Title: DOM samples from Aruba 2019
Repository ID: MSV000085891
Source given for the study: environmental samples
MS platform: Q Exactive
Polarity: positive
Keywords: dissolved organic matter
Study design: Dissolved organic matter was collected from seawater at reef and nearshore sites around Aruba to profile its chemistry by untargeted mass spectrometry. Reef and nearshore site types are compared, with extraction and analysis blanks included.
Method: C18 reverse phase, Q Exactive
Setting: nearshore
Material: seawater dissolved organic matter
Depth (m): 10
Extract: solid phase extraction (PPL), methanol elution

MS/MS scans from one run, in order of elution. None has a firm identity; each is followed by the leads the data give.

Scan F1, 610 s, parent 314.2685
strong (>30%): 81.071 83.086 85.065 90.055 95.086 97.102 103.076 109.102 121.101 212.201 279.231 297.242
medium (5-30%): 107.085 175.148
Ion formula C18H36NO3+; adduct and structure open. Estimated probability 1.00.
Peak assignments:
297.242 C18H33O3+ loss of NH3
212.201 C13H26NO+ loss of C5H10O2
121.101 C9H13+ loss of C9H23NO3
109.102 C8H13+
107.085 C8H11+
103.076 C5H11O2+
97.102 C7H13+
95.086 C7H11+
85.065 C5H9O+
83.086 C6H11+
81.071 C6H9+

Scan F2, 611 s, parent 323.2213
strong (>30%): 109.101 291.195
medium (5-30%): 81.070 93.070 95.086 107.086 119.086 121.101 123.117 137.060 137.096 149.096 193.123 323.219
A weak lead: FA 18:4;O2 methyl ester, C19H30O4, [M+H]+. Estimated probability 0.53.
Peak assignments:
323.219 precursor
291.195 C18H27O3+ loss of CH4O
193.123 C12H17O2+ loss of C7H14O2
149.096 C10H13O+ loss of C9H18O3
137.096 C9H13O+ loss of C10H18O3
137.060 C8H9O2+ loss of C11H22O2
123.117 C9H15+
121.101 C9H13+
119.086 C9H11+
109.101 C8H13+
107.086 C8H11+
95.086 C7H11+
93.070 C7H9+
81.070 C6H9+

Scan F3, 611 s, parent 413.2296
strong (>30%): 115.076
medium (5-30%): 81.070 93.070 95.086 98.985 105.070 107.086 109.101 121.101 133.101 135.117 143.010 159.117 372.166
C18H38O8P+; most likely C18H37O8P as [M+H]+. No structure assigned. This ion alone may not settle the call. Estimated probability 0.73.
Peak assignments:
159.117 C12H15+
143.010 C2H8O5P+
135.117 C10H15+
133.101 C10H13+
121.101 C9H13+
115.076 C6H11O2+
109.101 C8H13+
107.086 C8H11+
105.070 C8H9+
98.985 H4O4P+
95.086 C7H11+
93.070 C7H9+
81.070 C6H9+

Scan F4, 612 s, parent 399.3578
strong (>30%): 296.295
medium (5-30%): 81.071 95.086 109.101 123.080 339.194 358.150 381.203
weak (<5%): 107.085 121.101 133.101 149.096 321.182 367.187
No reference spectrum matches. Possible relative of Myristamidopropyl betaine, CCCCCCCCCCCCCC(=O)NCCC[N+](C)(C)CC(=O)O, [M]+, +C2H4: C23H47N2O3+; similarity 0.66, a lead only. Ranked ion formulas (unconfirmed): C23H47N2O3+ 0.54. The first would be C23H46N2O3 as [M+H]+. Under C23H47N2O3+: fragment formulas: 296.295 C19H38NO+, 149.096 C10H13O+, 133.101 C10H13+, 123.080 C8H11O+, 121.101 C9H13+, 109.101 C8H13+, 107.085 C8H11+, 95.086 C7H11+, 81.071 C6H9+.

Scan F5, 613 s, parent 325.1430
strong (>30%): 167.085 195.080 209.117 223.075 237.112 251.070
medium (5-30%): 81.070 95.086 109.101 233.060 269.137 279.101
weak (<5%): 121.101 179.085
C20H21O4+; most likely C20H20O4 as [M+H]+. No structure assigned. Estimated probability 0.81.
Peak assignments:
279.101 C18H15O3+ loss of C2H6O
251.070 C16H11O3+ loss of C4H10O
237.112 C13H17O4+ loss of C7H4
223.075 C15H11O2+ loss of C5H10O2
209.117 C12H17O3+ loss of C8H4O
195.080 C14H11O+ loss of C6H10O3
179.085 C14H11+ loss of C6H10O4
167.085 C13H11+ loss of C7H10O4
121.101 C9H13+
109.101 C8H13+
95.086 C7H11+
81.070 C6H9+

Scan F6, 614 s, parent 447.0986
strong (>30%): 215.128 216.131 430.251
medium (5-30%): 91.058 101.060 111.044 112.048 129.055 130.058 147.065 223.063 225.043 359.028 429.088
Likely siloxane background ion. A better scan would help confirm this. Estimated probability 0.93.

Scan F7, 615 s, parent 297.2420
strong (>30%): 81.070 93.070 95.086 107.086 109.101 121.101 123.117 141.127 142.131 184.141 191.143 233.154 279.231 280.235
Ion formula C18H33O3+; adduct and structure open. A better scan would help confirm this. Estimated probability 0.96.
Peak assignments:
141.127 C9H17O+ loss of C9H16O2
123.117 C9H15+ loss of C9H18O3
121.101 C9H13+ loss of C9H20O3
109.101 C8H13+ loss of C10H20O3
107.086 C8H11+ loss of C10H22O3
95.086 C7H11+
93.070 C7H9+
81.070 C6H9+

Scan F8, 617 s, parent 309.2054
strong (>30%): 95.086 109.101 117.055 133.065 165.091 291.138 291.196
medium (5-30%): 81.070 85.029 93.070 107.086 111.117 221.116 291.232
Ion formula probably C18H29O4+. This spectrum alone may not be enough to confirm it. Estimated probability 0.70.
Peak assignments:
291.196 C18H27O3+ loss of H2O
165.091 C10H13O2+ loss of C8H16O2
133.065 C9H9O+ loss of C9H20O3
117.055 C5H9O3+ loss of C13H20O
111.117 C8H15+ loss of C10H14O4
109.101 C8H13+
107.086 C8H11+
95.086 C7H11+
93.070 C7H9+
85.029 C4H5O2+
81.070 C6H9+

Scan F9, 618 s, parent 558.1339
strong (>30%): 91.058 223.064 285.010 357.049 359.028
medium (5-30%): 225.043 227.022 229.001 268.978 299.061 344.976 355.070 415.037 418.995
Likely siloxane background ion. Estimated probability 0.95.

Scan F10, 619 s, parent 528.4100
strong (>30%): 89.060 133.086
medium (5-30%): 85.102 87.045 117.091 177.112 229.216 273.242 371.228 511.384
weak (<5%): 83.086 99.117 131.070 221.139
Tentatively CCCCCCCCCCOCCOCCOCCOCCOCCOCCOCCOCCO or a related isomer (C26H54O9, [M+NH4]+). Class: Organooxygen compounds. Estimated probability 0.70.
Peak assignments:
511.384 C26H55O9+ loss of NH3
371.228 C16H35O9+ loss of C10H23N
273.242 C16H33O3+
229.216 C14H29O2+
177.112 C8H17O4+
133.086 C6H13O3+
117.091 C6H13O2+
89.060 C4H9O2+
87.045 C4H7O2+
85.102 C6H13+
Possible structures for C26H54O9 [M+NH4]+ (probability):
0.70 CCCCCCCCCCOCCOCCOCCOCCOCCOCCOCCOCCO
0.30 other

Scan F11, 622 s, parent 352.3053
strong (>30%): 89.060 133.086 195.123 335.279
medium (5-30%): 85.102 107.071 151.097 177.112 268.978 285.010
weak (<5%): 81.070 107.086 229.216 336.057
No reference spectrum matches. No formula scored well. Losses from the precursor: NH3 to 335.279. By mass alone: 151.097 C6H15O4+, 133.086 C6H13O3+, 107.071 C4H11O3+, 89.060 C4H9O2+, 85.102 C6H13+. Often a marker: 133.086 (polyethylene glycol unit), 89.060 (polyethylene glycol unit); isomers are possible.

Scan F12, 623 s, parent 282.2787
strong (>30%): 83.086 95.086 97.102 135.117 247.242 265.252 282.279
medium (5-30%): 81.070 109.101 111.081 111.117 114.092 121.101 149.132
A weak lead: FA 18:1 amide, C18H35NO, [M+H]+. Estimated probability 0.64.
Peak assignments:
282.279 precursor
265.252 C18H33O+ loss of NH3
247.242 C18H31+ loss of H2O + NH3
149.132 C11H17+ loss of C7H19NO
135.117 C10H15+ loss of C8H21NO
121.101 C9H13+ loss of C9H23NO
114.092 C6H12NO+ loss of C12H24
111.117 C8H15+ loss of C10H21NO
111.081 C7H11O+ loss of C11H25N
109.101 C8H13+ loss of C10H23NO
97.102 C7H13+ loss of C11H23NO
95.086 C7H11+ loss of C11H25NO
83.086 C6H11+ loss of C12H25NO
81.070 C6H9+

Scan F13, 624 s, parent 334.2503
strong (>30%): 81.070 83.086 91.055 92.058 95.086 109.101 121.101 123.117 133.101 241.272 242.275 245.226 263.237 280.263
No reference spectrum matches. Ranked ion formulas (unconfirmed): C17H37NO3P+ 0.18. By mass alone: 133.101 C10H13+, 123.117 C9H15+, 121.101 C9H13+, 109.101 C8H13+, 95.086 C7H11+, 91.055 C7H7+, 83.086 C6H11+, 81.070 C6H9+. Often a marker: 91.055 (benzyl or tropylium); isomers are possible.

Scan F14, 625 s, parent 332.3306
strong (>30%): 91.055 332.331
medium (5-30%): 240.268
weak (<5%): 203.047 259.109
Tentatively Benzyl-dimethyl-tetradecylammonium, CCCCCCCCCCCCCC[N+](C)(C)Cc1ccccc1 or a related isomer (C23H42N, [M]+). Class: Benzene and substituted derivatives. Estimated probability 0.60.
Peak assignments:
332.331 precursor
240.268 C16H34N+ loss of C7H8
91.055 C7H7+
Possible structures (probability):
0.60 Benzyl-dimethyl-tetradecylammonium, CCCCCCCCCCCCCC[N+](C)(C)Cc1ccccc1 as [M]+
0.04 Piptamine(antibiotic), CCCCCCCCCCCCCCCN(C)Cc1ccccc1 as [M+H]+
0.36 other

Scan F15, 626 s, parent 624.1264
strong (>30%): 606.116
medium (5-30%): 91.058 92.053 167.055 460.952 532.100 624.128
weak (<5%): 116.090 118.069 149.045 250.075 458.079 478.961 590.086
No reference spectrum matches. No formula scored well. Losses from the precursor: H2O to 606.116.

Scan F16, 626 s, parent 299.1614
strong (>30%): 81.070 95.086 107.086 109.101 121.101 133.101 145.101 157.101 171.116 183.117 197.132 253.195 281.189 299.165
Ion formula probably C19H23O3+. Estimated probability 0.64.
Peak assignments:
299.165 precursor
197.132 C15H17+ loss of C4H6O3
183.117 C14H15+ loss of C5H8O3
171.116 C13H15+ loss of C6H8O3
157.101 C12H13+ loss of C7H10O3
145.101 C11H13+ loss of C8H10O3
133.101 C10H13+ loss of C9H10O3
121.101 C9H13+ loss of C10H10O3
109.101 C8H13+ loss of C11H10O3
107.086 C8H11+ loss of C11H12O3
95.086 C7H11+
81.070 C6H9+

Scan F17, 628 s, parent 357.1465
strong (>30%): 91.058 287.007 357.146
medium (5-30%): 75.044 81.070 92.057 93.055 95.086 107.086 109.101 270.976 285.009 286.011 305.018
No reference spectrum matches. No formula scored well. By mass alone: 109.101 C8H13+, 107.086 C8H11+, 93.055 C3H9O3+, 81.070 C6H9+, 75.044 C3H7O2+.

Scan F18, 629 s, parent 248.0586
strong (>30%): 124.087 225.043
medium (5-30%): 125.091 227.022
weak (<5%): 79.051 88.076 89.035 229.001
Likely siloxane background ion. Estimated probability 0.95.

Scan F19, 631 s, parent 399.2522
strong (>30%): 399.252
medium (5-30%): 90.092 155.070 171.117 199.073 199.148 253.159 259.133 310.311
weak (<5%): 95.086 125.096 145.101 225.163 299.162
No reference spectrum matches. No formula scored well. By mass alone: 171.117 C13H15+, 155.070 C8H11O3+, 145.101 C11H13+, 125.096 C8H13O+, 95.086 C7H11+, 90.092 C4H12NO+.

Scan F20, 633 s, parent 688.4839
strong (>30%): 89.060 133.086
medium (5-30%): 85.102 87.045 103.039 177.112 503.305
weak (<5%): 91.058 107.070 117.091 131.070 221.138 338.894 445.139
C33H70NO13+; most likely C33H66O13 as [M+NH4]+. No structure assigned. A better scan would help confirm this. Estimated probability 0.91.
Peak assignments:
503.305 C22H47O12+ loss of C11H23NO
177.112 C8H17O4+
133.086 C6H13O3+
117.091 C6H13O2+
103.039 C4H7O3+
89.060 C4H9O2+
87.045 C4H7O2+
85.102 C6H13+
Possible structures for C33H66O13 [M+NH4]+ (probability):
0.07 CCCCCCCCCCOCCOCCOCCOCCOCCOCCOCCOCCOCCOCCOCC(=O)OC
0.04 CCCCCCCOCCOCCOCCOCCOCCOCCOCCOCCOCCOCCOCC(=O)OC(C)(C)C
0.89 other

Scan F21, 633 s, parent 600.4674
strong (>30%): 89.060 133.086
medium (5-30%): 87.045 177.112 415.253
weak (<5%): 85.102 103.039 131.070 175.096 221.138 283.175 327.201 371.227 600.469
Likely Polidocanol, CCCCCCCCCCCCOCCOCCOCCOCCOCCOCCOCCOCCOCCO or a close isomer (C30H62O10, [M+NH4]+). Class: Organooxygen compounds. Estimated probability 0.86.
Peak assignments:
600.469 precursor
415.253 C18H39O10+ loss of C12H27N
177.112 C8H17O4+
133.086 C6H13O3+
103.039 C4H7O3+
89.060 C4H9O2+
87.045 C4H7O2+
Possible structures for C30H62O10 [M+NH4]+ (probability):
0.86 Polidocanol, CCCCCCCCCCCCOCCOCCOCCOCCOCCOCCOCCOCCOCCO
0.14 other

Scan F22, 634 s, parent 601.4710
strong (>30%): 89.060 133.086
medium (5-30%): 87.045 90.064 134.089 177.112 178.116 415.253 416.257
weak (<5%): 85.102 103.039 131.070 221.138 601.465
Likely Polidocanol, CCCCCCCCCCCCOCCOCCOCCOCCOCCOCCOCCOCCOCCO or a close isomer (C30H62O10, [M+NH4]+). Class: Organooxygen compounds. What was isolated is the M+1 isotope of that ion. Estimated probability 0.78.

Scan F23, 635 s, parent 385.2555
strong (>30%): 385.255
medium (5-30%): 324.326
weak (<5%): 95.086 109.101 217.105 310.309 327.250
Ion formula C19H38NaO6+; adduct and structure open. This ion alone may not settle the call.

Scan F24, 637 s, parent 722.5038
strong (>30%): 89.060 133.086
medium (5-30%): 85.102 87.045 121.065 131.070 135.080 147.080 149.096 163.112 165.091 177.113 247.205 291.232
Tentatively CCCCCCCCCc1ccc(OCCOCCOCCOCCOCCOCCOCCOCCOCCOCCOCCO)cc1 or a related isomer (C37H68O12, [M+NH4]+). Class: Phenol ethers. Estimated probability 0.52.
Peak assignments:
291.232 C19H31O2+
247.205 C17H27O+
177.113 C8H17O4+
165.091 C10H13O2+
163.112 C11H15O+
149.096 C10H13O+
147.080 C10H11O+
135.080 C9H11O+
133.086 C6H13O3+
131.070 C6H11O3+
121.065 C8H9O+
89.060 C4H9O2+
87.045 C4H7O2+
85.102 C6H13+
Possible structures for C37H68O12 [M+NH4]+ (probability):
0.37 CCCCCCCCCc1ccc(OCCOCCOCCOCCOCCOCCOCCOCCOCCOCCOCCO)cc1
0.11 CCCCCCC(C)(C)c1ccc(OCCOCCOCCOCCOCCOCCOCCOCCOCCOCCOCCO)cc1
0.06 CCC(C)CCC(CC)c1ccc(OCCOCCOCCOCCOCCOCCOCCOCCOCCOCCOCCO)cc1
0.46 other

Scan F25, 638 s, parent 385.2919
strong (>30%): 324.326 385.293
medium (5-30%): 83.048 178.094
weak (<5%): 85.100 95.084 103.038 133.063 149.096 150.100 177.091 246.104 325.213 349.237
Ion formula C20H42NaO5+; adduct and structure open. This ion alone may not settle the call.

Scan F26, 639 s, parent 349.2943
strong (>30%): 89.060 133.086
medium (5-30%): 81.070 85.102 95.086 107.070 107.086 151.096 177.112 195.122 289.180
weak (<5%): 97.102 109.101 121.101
Tentatively 2-[2-[2-(2-undecoxyethoxy)ethoxy]ethoxy]ethanol, CCCCCCCCCCCOCCOCCOCCOCCO or a related isomer (C19H40O5, [M+H]+). Class: Organooxygen compounds. Estimated probability 0.53.
Peak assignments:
195.122 C8H19O5+ loss of C11H22
151.096 C6H15O4+ loss of C13H26O
121.101 C9H13+
109.101 C8H13+
107.086 C8H11+
107.070 C4H11O3+
95.086 C7H11+
85.102 C6H13+
81.070 C6H9+
Possible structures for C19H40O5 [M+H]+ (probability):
0.53 2-[2-[2-(2-undecoxyethoxy)ethoxy]ethoxy]ethanol, CCCCCCCCCCCOCCOCCOCCOCCO
0.05 2-[2-[2-[2-(3-methyldecoxy)ethoxy]ethoxy]ethoxy]ethanol, CCCCCCCC(C)CCOCCOCCOCCOCCO
0.42 other

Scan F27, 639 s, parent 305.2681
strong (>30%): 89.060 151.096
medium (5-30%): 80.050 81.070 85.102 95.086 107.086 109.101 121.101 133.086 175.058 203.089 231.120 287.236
Tentatively 2-[2-(2-undecoxyethoxy)ethoxy]ethanol, CCCCCCCCCCCOCCOCCOCCO or a related isomer (C17H36O4, [M+H]+). Class: Organooxygen compounds. Estimated probability 0.65.
Peak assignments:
151.096 C6H15O4+ loss of C11H22
121.101 C9H13+ loss of C8H24O4
109.101 C8H13+ loss of C9H24O4
107.086 C8H11+ loss of C9H26O4
95.086 C7H11+
85.102 C6H13+
81.070 C6H9+
Possible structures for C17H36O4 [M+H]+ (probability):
0.65 2-[2-(2-undecoxyethoxy)ethoxy]ethanol, CCCCCCCCCCCOCCOCCOCCO
0.03 2-[2-[2-(8-methyldecoxy)ethoxy]ethoxy]ethanol, CCC(C)CCCCCCCOCCOCCOCCO
0.32 other

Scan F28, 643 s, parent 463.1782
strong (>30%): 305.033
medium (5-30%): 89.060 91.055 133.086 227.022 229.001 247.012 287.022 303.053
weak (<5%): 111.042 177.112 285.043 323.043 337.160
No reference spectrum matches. No formula scored well. By mass alone: 133.086 C6H13O3+, 91.055 C7H7+, 89.060 C4H9O2+.

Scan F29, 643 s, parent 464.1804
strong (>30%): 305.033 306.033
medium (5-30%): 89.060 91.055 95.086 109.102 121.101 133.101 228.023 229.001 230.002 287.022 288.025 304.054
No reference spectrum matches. No formula scored well. By mass alone: 133.101 C10H13+, 121.101 C9H13+, 109.102 C8H13+, 95.086 C7H11+, 91.055 C7H7+.
